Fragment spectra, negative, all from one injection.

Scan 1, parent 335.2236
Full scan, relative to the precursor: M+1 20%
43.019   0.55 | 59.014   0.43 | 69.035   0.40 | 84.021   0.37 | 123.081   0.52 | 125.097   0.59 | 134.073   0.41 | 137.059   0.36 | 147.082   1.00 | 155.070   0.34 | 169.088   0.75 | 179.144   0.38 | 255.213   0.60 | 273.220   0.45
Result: C20H31O4-; most likely C20H32O4 as [M-H]-. No structure assigned. Confidence 0.99. Eluted at 1.1 min. Collision energy 30.
Peak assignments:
- 43.019 = C2H3O-
- 59.014 = C2H3O2-
- 69.035 = C4H5O-
- 123.081 = C8H11O-
- 125.097 = C8H13O-
- 134.073 = C9H10O-•
- 147.082 = C10H11O-
- 179.144 = C12H19O-
- 255.213 = C19H27-

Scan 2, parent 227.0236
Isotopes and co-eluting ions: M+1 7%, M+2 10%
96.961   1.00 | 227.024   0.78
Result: C6H11O7S-; most likely C6H12O7S as [M-H]-. No structure assigned. Confidence 0.88. Eluted at 1.0 min. Collision energy 30.
Peak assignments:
- 96.961 = HO4S-
- 227.024 = precursor

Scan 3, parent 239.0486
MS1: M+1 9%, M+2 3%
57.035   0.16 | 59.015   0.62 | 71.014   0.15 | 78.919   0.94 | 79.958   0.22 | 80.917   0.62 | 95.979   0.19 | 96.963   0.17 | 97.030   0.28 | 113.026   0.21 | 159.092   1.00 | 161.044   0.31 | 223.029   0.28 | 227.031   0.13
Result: Likely 2-(1H-indol-3-yl)ethylsulfamic acid, O=S(=O)(O)NCCc1c[nH]c2ccccc12 (C10H12N2O3S, [M-H]-). Likely class: Indoles and derivatives. Confidence 0.72. Eluted at 1.0 min. Collision energy 30.
Peak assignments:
- 57.035 = C3H5O-
- 59.015 = C2H3O2-
- 71.014 = C3H3O2-
- 95.979 = C3N2S-•
- 97.030 = C5H5O2-
- 159.092 = C10H11N2- (*NCCc1c[nH]c2ccccc12)
Structure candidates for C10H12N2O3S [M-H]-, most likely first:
- 2-(1H-indol-3-yl)ethylsulfamic acid, O=S(=O)(O)NCCc1c[nH]c2ccccc12: 72%
- none of these: 28%

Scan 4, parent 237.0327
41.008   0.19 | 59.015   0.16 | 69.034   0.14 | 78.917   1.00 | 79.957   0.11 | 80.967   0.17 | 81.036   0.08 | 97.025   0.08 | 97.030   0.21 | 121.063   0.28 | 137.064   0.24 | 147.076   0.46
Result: Likely inorganic or metal-containing ion. This scan alone may not settle the call. Confidence 0.78. The spectrum may be mixed. Eluted at 1.0 min. Collision energy 30.

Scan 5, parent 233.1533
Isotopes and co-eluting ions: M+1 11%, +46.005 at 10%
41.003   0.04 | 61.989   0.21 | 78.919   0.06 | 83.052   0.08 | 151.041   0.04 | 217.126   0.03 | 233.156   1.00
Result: Best ion formula, uncertain: C15H21O2-. This scan alone may not settle the call. Eluted at 1.0 min. Collision energy 30.

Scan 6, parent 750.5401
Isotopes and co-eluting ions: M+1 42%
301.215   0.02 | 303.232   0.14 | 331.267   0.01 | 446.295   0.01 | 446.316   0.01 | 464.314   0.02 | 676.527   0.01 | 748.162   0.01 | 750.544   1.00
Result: Probably PE O-38:5, C43H78NO7P, as [M-H]-. Confidence 0.89. Eluted at 1.0 min. Collision energy 30.
Peak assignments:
- 303.232 = C20H31O2-
- 464.314 = C23H47NO6P-
- 750.544 = precursor

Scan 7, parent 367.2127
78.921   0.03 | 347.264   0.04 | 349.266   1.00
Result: Ion formula C20H31O6-; adduct and structure open. This scan alone may not settle the call. Much of the strong signal is not assigned to this ion. The spectrum may be mixed. Eluted at 1.0 min. Collision energy 30.

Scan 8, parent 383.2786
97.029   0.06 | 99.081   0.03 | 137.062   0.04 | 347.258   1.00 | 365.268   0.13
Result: C22H39O5-; most likely C22H40O5 as [M-H]-. No structure assigned. Likely class: Fatty Acyls. Confidence 0.85. The spectrum may be mixed. Eluted at 1.1 min. Collision energy 30.
Peak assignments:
- 97.029 = C5H5O2-
- 347.258 = C22H35O3-
- 365.268 = C22H37O4-
Structure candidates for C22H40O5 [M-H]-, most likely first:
- CCCCC(C)CC(O)CCC1C(O)CC(=O)C1CCCCCCC(=O)O (in silico): 7%
- CCCCC(C)(O)CC=CC1C(O)CC(=O)C1CCCCCCC(O)CO: 3%
- CCCCC(C)(C)C(O)CCC1C(O)CC(=O)C1CCCCCCC(=O)O (in silico): 3%
- none of these: 87%

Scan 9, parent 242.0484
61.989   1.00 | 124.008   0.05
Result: Best ion formula, uncertain: C10H12NO4S-. This scan alone may not settle the call. Confidence 0.83. Eluted at 1.1 min. Collision energy 30.
Peak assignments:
- 124.008 = C2H6NO3S-

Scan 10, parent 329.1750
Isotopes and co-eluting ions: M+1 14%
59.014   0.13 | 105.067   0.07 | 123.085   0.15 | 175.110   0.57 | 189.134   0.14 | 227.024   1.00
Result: Best ion formula, uncertain: C20H25O4-. Another ion of the same compound would help confirm this. Eluted at 1.1 min. Collision energy 30.

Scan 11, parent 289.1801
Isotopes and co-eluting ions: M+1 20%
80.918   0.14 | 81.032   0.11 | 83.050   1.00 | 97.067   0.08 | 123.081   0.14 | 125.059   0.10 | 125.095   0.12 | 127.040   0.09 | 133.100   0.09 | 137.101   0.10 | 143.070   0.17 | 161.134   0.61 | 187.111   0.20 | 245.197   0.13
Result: Ion formula C18H25O3-; adduct and structure open. This scan alone may not settle the call. Confidence 0.94. Eluted at 1.0 min. Collision energy 30.
Peak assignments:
- 83.050 = C5H7O-
- 123.081 = C8H11O-
- 127.040 = C6H7O3-
- 143.070 = C7H11O3-
- 161.134 = C12H17-

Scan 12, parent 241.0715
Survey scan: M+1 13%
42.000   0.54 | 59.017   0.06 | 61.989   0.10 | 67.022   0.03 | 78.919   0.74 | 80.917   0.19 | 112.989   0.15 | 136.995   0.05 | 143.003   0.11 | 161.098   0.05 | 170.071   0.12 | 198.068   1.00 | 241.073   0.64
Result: Ion formula C12H9N4O2-; adduct and structure open. This scan alone may not settle the call. Eluted at 1.0 min. Collision energy 30.

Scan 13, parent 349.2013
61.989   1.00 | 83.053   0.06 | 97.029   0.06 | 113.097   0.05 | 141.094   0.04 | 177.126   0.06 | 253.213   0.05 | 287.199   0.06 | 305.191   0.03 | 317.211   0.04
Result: Best ion formula, uncertain: C20H29O5-. This scan alone may not settle the call. Much of the strong signal is not assigned to this ion. The spectrum may be mixed. Eluted at 1.1 min. Collision energy 30.

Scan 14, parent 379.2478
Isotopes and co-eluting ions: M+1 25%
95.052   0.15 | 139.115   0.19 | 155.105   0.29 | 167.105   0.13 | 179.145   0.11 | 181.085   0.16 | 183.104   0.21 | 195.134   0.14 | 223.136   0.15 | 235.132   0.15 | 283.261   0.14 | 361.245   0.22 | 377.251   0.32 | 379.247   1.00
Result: Best ion formula, uncertain: C22H35O5-. Eluted at 1.1 min. Collision energy 30.

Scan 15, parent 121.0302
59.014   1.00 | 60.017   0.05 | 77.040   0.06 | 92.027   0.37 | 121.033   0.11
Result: C7H5O2-; most likely C7H6O2 as [M-H]-. No structure assigned. Eluted at 1.1 min. Collision energy 30.

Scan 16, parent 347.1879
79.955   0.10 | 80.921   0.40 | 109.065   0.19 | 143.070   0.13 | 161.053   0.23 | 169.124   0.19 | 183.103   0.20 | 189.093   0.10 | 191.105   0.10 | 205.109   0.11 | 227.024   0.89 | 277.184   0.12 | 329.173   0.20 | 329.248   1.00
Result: Best ion formula, uncertain: C20H27O5-. This scan alone may not settle the call. The spectrum may be mixed. Eluted at 1.0 min. Collision energy 30.

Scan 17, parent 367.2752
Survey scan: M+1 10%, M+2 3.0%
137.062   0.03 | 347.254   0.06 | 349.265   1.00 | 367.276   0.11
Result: Best ion formula, uncertain: C22H37O4-. What was isolated is the M+2 isotope of that ion. Eluted at 1.0 min. Collision energy 30.

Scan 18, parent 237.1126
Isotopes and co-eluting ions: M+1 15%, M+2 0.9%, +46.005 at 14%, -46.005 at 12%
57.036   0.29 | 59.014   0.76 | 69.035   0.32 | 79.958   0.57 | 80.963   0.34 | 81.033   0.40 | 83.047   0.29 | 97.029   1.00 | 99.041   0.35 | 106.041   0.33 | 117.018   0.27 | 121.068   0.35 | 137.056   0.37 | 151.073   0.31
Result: Best ion formula, uncertain: C13H17O4-. Much of the strong signal is not assigned to this ion. Eluted at 1.1 min. Collision energy 30.

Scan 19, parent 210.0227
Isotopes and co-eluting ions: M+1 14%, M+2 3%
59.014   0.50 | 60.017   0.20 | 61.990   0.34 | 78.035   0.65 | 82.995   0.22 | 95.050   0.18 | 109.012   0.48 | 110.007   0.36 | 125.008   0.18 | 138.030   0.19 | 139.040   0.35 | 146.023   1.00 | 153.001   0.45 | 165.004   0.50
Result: Small ions: 138.030 C5H4N3O2-, 78.035 C5H4N-, 59.014 C2H3O2-. Eluted at 1.1 min. Collision energy 30.

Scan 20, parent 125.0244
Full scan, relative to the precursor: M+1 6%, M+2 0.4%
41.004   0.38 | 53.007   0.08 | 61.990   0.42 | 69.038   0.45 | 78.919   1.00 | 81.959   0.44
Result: Ion formula C6H5O3-; adduct and structure open. This scan alone may not settle the call. Much of the strong signal is not assigned to this ion. Eluted at 1.0 min. Collision energy 30.

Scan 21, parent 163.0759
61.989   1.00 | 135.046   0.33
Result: Best ion formula, uncertain: C10H11O2-. Another ion of the same compound would help confirm this. Much of the strong signal is not assigned to this ion. The spectrum may be mixed. Eluted at 1.1 min. Collision energy 30.

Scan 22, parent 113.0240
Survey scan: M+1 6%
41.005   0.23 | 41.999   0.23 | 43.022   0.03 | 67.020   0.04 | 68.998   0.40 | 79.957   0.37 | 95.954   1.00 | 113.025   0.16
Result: C5H5O3-; most likely C5H6O3 as [M-H]-. No structure assigned. Much of the strong signal is not assigned to this ion. Eluted at 1.1 min. Collision energy 30.

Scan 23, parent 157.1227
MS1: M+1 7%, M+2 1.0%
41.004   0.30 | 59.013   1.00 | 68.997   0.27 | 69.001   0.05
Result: Best ion formula, uncertain: C9H17O2-. Confidence 0.64. Eluted at 1.1 min. Collision energy 30.
Peak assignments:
- 59.013 = C2H3O2-
Structure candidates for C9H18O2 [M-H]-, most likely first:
- Heptyl acetate, CCCCCCCOC(C)=O: 14%
- none of these: 86%

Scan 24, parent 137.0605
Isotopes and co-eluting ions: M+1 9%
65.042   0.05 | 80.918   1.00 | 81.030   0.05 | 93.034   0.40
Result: Best ion formula, uncertain: C8H9O2-. Much of the strong signal is not assigned to this ion. Eluted at 1.0 min. Collision energy 30.

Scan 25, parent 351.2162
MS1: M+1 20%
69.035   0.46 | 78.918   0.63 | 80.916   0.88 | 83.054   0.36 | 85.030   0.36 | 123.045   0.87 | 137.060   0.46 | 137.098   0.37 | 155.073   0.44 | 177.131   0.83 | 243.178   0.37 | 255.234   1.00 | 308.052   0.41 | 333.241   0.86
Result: Small ions: 137.098 C9H13O-, 85.030 C4H5O2-, 69.035 C4H5O-. Eluted at 1.0 min. Collision energy 30.

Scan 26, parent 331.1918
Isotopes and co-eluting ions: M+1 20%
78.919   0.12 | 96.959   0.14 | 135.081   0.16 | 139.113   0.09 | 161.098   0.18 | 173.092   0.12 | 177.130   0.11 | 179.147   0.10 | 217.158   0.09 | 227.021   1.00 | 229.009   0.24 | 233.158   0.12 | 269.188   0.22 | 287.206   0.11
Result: Ion formula C20H27O4-; adduct and structure open. Much of the strong signal is not assigned to this ion. Eluted at 1.0 min. Collision energy 30.

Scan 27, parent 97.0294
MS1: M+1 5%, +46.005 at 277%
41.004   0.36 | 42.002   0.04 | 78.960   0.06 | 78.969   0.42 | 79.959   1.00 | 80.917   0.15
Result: Best ion formula, uncertain: C5H5O2-. Much of the strong signal is not assigned to this ion. Eluted at 1.0 min. Collision energy 30.

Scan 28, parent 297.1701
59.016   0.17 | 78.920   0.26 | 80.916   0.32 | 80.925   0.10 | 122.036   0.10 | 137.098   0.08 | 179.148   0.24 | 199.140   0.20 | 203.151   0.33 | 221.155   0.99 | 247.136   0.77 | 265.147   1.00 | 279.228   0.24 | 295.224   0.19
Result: Best ion formula, uncertain: C16H25O5-. Eluted at 1.0 min. Collision energy 30.

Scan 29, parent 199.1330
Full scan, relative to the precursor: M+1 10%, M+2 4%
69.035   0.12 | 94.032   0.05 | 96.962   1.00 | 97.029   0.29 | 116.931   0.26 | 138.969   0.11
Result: Best ion formula, uncertain: C11H19O3-. This scan alone may not settle the call. Much of the strong signal is not assigned to this ion. Eluted at 1.1 min. Collision energy 30.

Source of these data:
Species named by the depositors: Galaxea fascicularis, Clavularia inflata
Instrument: ABI Sciex 6600 TripleTOF
Study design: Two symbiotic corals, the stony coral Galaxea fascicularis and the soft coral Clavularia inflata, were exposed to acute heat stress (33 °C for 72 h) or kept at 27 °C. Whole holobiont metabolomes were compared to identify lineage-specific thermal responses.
This injection: material: whole coral holobiont; time: 72 h; method: HILIC, negative mode; treatment: control (27 °C)
Study: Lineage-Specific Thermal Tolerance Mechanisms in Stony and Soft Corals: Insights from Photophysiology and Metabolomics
